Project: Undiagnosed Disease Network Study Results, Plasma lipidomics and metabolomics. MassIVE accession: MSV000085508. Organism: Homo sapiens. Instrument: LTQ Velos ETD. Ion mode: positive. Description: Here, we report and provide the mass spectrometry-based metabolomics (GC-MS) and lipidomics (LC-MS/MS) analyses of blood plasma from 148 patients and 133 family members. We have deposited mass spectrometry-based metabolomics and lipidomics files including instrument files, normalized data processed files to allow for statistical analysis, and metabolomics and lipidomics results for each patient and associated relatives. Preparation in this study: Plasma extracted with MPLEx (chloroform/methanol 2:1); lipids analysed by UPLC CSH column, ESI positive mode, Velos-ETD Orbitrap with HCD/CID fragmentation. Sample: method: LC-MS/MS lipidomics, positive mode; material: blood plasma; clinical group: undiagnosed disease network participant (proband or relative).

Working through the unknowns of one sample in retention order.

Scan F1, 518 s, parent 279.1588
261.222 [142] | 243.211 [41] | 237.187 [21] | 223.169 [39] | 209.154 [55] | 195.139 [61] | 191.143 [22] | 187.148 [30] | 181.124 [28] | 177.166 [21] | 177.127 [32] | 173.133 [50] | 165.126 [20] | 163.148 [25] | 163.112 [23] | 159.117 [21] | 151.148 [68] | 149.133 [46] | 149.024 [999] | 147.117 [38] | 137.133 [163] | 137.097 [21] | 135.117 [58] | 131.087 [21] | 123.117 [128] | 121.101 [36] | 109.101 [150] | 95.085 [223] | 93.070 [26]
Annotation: Ion C16H23O4+, likely [M+H]+ of C16H22O4; structure open.
Structure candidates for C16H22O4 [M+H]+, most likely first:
  Dibutyl phthalate, CCCCOC(=O)c1ccccc1C(=O)OCCCC: 30%
  Diisobutyl phthalate, CC(C)COC(=O)c1ccccc1C(=O)OCC(C)C: 10%
  MEHP, CCCCC(CC)COC(=O)c1ccccc1C(=O)O: 4%
  something else: 56%
Peak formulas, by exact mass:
  95.085 C7H11+ (loss of C9H12O4)
  109.101 C8H13+ (loss of C8H10O4)
  123.117 C9H15+ (loss of C7H8O4)
  135.117 C10H15+ (loss of C6H8O4)
  137.133 C10H17+ (loss of C6H6O4)
  149.024 C8H5O3+ (loss of C8H18O)
  149.133 C11H17+ (loss of C5H6O4)
  151.148 C11H19+ (loss of C5H4O4)
  173.133 C13H17+ (loss of C3H6O4)
  195.139 C12H19O2+ (loss of C4H4O2)
  209.154 C13H21O2+ (loss of C3H2O2)

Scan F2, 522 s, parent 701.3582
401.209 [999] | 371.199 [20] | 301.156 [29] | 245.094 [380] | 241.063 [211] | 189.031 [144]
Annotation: Best ion formula, uncertain: C35H59O10P2+.
Peak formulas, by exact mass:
  189.031 C7H10O4P+
  241.063 C11H14O4P+
  245.094 C11H18O4P+
  401.209 C20H34O6P+

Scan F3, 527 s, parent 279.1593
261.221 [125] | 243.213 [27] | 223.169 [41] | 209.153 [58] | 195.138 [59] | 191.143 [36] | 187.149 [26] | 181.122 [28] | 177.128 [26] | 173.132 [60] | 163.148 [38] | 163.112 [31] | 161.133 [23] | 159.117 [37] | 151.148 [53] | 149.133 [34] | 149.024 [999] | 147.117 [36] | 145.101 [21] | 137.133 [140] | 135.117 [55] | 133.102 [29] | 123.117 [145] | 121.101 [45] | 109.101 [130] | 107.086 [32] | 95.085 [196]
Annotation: Ion C16H23O4+, likely [M+H]+ of C16H22O4; structure open. Class: Benzene and substituted derivatives.
Structure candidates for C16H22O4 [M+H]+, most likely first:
  Dibutyl phthalate, CCCCOC(=O)c1ccccc1C(=O)OCCCC: 30%
  Diisobutyl phthalate, CC(C)COC(=O)c1ccccc1C(=O)OCC(C)C: 10%
  MEHP, CCCCC(CC)COC(=O)c1ccccc1C(=O)O: 4%
  something else: 56%
Peak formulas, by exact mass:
  95.085 C7H11+ (loss of C9H12O4)
  109.101 C8H13+ (loss of C8H10O4)
  121.101 C9H13+ (loss of C7H10O4)
  123.117 C9H15+ (loss of C7H8O4)
  135.117 C10H15+ (loss of C6H8O4)
  137.133 C10H17+ (loss of C6H6O4)
  149.024 C8H5O3+ (loss of C8H18O)
  151.148 C11H19+ (loss of C5H4O4)
  173.132 C13H17+ (loss of C3H6O4)
  195.138 C12H19O2+ (loss of C4H4O2)
  209.153 C13H21O2+ (loss of C3H2O2)
  223.169 C14H23O2+ (loss of C2O2)

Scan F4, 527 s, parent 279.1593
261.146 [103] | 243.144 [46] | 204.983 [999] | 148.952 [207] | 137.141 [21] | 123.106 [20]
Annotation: Composition C16H23O4+; not identified further. This scan alone may not settle the call. Much of the strong signal is not assigned to this ion.

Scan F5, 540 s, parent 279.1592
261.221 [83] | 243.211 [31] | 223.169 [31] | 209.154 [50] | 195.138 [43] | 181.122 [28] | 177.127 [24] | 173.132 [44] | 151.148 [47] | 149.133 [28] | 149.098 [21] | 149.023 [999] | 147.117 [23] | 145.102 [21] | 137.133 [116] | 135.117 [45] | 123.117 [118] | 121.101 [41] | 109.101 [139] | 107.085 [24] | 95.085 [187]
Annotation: Ion C16H23O4+, likely [M+H]+ of C16H22O4; structure open. Class: Benzene and substituted derivatives.
Structure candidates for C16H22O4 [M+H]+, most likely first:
  Dibutyl phthalate, CCCCOC(=O)c1ccccc1C(=O)OCCCC: 30%
  Diisobutyl phthalate, CC(C)COC(=O)c1ccccc1C(=O)OCC(C)C: 7%
  MEHP, CCCCC(CC)COC(=O)c1ccccc1C(=O)O: 5%
  something else: 58%
Peak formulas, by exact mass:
  95.085 C7H11+ (loss of C9H12O4)
  109.101 C8H13+ (loss of C8H10O4)
  121.101 C9H13+ (loss of C7H10O4)
  123.117 C9H15+ (loss of C7H8O4)
  135.117 C10H15+ (loss of C6H8O4)
  137.133 C10H17+ (loss of C6H6O4)
  149.023 C8H5O3+ (loss of C8H18O)
  151.148 C11H19+ (loss of C5H4O4)
  173.132 C13H17+ (loss of C3H6O4)
  195.138 C12H19O2+ (loss of C4H4O2)
  209.154 C13H21O2+ (loss of C3H2O2)

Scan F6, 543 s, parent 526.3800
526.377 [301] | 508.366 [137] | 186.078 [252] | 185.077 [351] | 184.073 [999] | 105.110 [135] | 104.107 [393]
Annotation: Best ion formula, uncertain: C26H55NO7P+. The selected precursor is its M+2 isotope peak.

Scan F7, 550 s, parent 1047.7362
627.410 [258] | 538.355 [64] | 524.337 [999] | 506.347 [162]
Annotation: Composition C52H109N2O14P2+; not identified further. This scan alone may not settle the call. Much of the strong signal is not assigned to this ion.

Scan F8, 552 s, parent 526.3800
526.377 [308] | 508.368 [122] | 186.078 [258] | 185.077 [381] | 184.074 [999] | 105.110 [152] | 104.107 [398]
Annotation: Best ion formula, uncertain: C26H55NO7P+. The selected precursor is its M+2 isotope peak.

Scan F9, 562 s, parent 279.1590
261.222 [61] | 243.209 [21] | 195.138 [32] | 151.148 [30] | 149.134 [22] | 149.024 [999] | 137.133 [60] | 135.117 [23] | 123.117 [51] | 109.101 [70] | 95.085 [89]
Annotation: Ion C16H23O4+, likely [M+H]+ of C16H22O4; structure open.
Structure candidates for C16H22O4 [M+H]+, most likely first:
  Dibutyl phthalate, CCCCOC(=O)c1ccccc1C(=O)OCCCC: 30%
  Diisobutyl phthalate, CC(C)COC(=O)c1ccccc1C(=O)OCC(C)C: 7%
  MEHP, CCCCC(CC)COC(=O)c1ccccc1C(=O)O: 5%
  something else: 58%
Peak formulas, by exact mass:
  95.085 C7H11+ (loss of C9H12O4)
  109.101 C8H13+ (loss of C8H10O4)
  123.117 C9H15+ (loss of C7H8O4)
  137.133 C10H17+ (loss of C6H6O4)
  149.024 C8H5O3+ (loss of C8H18O)

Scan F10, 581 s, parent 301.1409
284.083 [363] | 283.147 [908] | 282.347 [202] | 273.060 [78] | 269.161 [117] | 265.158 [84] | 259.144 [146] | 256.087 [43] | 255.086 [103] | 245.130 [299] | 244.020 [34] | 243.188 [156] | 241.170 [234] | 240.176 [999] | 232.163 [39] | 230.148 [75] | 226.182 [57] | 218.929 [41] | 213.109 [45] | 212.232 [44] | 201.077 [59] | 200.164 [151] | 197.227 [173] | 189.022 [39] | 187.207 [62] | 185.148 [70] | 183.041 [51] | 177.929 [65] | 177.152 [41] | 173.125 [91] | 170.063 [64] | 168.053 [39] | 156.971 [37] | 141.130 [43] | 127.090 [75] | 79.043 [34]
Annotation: Composition C16H22NaO4+; not identified further. Another ion of the same compound would help confirm this. Much of the strong signal is not assigned to this ion.

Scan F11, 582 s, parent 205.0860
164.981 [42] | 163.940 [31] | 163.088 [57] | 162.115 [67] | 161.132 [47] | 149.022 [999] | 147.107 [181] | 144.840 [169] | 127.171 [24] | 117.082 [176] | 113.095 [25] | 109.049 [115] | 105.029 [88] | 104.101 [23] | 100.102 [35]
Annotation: Best ion formula, uncertain: C12H13O3+. This scan alone may not settle the call.

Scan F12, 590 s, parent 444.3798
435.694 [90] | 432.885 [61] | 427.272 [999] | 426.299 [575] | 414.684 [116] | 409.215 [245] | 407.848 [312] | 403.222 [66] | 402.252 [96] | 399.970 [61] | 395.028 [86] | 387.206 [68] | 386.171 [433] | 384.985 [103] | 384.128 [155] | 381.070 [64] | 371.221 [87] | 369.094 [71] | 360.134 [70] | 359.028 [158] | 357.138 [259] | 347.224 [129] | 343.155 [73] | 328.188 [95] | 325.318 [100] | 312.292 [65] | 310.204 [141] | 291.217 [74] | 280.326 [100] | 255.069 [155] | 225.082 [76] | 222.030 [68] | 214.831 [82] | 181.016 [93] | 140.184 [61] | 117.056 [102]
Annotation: Best ion formula, uncertain: C24H50N3O4+. This scan alone may not settle the call. Much of the strong signal is not assigned to this ion.

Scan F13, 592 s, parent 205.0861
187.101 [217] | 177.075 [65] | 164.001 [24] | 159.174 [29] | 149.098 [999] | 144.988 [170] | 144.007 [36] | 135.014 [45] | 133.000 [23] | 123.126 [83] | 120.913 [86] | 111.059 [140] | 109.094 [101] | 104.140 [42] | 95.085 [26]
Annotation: Best ion formula, uncertain: C12H13O3+. This scan alone may not settle the call. Much of the strong signal is not assigned to this ion.

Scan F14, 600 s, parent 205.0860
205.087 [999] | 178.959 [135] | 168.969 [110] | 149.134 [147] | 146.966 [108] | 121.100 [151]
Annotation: Best ion formula, uncertain: C12H13O3+. This scan alone may not settle the call.

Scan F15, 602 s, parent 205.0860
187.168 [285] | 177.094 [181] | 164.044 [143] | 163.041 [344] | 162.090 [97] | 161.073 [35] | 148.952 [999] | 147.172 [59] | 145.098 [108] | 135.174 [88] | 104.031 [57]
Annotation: Composition C12H13O3+; not identified further. This scan alone may not settle the call. Much of the strong signal is not assigned to this ion.
